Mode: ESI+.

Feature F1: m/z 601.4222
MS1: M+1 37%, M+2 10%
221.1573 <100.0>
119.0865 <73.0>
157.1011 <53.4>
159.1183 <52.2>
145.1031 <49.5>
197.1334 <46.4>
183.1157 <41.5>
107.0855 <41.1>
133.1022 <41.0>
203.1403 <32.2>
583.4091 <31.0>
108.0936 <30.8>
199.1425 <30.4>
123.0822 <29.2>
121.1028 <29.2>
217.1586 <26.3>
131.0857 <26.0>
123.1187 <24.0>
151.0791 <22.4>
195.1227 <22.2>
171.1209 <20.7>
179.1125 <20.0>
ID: Composition C40H57O4+; not identified further. This scan alone may not settle the call. It comes off at 181 s. CE 20.

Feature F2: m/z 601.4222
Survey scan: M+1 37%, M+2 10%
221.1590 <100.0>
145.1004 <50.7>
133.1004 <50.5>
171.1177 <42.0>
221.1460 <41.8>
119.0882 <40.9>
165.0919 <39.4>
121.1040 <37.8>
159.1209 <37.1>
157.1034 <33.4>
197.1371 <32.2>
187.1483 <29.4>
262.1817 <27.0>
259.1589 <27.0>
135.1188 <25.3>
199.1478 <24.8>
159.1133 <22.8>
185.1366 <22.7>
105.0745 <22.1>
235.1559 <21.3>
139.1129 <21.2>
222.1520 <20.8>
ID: Composition C40H57O4+; not identified further. Much of the strong signal is not assigned to this ion. It comes off at 182 s. CE 20.

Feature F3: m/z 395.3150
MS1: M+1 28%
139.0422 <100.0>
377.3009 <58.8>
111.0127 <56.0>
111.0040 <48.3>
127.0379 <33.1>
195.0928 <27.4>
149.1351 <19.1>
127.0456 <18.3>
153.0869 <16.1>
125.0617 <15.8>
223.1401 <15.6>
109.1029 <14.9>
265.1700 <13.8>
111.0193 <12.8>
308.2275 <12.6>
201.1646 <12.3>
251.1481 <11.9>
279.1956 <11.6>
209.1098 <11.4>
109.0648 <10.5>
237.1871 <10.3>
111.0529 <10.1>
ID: Best ion formula, uncertain: C24H43O4+. Much of the strong signal is not assigned to this ion. It comes off at 182 s. CE 20.

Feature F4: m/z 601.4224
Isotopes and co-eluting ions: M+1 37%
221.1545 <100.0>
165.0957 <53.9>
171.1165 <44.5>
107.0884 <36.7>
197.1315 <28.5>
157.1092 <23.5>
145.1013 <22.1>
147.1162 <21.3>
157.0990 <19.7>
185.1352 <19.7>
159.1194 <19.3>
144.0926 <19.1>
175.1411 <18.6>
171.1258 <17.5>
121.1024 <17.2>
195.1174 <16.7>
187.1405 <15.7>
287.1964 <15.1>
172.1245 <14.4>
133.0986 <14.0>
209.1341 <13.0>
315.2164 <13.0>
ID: Best ion formula, uncertain: C40H57O4+. It comes off at 182 s. CE 20.

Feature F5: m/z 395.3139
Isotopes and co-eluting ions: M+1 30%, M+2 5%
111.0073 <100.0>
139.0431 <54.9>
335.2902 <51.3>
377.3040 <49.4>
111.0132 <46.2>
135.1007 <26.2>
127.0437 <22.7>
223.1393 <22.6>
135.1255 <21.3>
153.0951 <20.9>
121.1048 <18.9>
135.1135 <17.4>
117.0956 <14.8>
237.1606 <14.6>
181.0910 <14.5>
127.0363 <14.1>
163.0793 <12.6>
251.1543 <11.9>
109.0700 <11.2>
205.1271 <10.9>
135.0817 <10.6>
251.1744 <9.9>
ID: Best ion formula, uncertain: C24H43O4+. Much of the strong signal is not assigned to this ion. It comes off at 182 s. CE 20.

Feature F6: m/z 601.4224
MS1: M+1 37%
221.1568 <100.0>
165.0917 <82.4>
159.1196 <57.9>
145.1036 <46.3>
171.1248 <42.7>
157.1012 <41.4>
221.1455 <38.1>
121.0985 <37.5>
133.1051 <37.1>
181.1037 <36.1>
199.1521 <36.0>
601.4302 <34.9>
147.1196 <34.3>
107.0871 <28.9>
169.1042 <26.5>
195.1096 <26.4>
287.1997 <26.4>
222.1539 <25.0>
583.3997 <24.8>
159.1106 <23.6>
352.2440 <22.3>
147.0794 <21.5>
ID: Composition C40H57O4+; not identified further. This scan alone may not settle the call. Much of the strong signal is not assigned to this ion. It comes off at 183 s. CE 20.

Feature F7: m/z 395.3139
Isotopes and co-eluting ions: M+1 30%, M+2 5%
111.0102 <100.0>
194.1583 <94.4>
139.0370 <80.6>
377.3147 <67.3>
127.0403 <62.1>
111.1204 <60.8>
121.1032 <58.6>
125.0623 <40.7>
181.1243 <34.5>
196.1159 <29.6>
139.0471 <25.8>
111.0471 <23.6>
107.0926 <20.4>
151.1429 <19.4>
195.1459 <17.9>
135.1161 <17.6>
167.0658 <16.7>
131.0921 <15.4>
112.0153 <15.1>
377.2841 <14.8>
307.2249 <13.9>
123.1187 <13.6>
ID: Best ion formula, uncertain: C24H43O4+. This scan alone may not settle the call. Much of the strong signal is not assigned to this ion. It comes off at 183 s. CE 20.

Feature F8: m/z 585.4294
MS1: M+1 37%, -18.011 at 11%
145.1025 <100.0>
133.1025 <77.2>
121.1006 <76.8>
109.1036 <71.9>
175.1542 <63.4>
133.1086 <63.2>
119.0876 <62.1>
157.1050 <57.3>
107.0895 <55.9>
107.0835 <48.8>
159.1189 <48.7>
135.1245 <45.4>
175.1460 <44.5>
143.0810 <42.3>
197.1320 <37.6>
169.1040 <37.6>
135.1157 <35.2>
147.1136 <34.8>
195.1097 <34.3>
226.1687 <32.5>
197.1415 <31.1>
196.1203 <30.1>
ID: Best ion formula, uncertain: C40H57O3+. Much of the strong signal is not assigned to this ion. It comes off at 184 s. CE 20.

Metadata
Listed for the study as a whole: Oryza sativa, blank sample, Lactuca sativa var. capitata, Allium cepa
Instrument: Waters Xevo G2 Q-Tof
This injection: growth med: soil (promix and vermiculite); cultivar: Good smile; tissue: leaf, stem
Data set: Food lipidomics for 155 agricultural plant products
